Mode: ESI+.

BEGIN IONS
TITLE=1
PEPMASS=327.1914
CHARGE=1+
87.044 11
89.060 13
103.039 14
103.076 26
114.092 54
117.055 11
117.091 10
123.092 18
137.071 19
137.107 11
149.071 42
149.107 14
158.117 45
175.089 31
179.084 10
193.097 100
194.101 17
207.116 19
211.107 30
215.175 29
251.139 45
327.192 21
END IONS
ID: Ion formula probably C14H32O6P+. This spectrum alone may not be enough to confirm it. Retention 2.2 min.

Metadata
Sample origin: Homo sapiens
Mass spectrometer: Q Exactive
Study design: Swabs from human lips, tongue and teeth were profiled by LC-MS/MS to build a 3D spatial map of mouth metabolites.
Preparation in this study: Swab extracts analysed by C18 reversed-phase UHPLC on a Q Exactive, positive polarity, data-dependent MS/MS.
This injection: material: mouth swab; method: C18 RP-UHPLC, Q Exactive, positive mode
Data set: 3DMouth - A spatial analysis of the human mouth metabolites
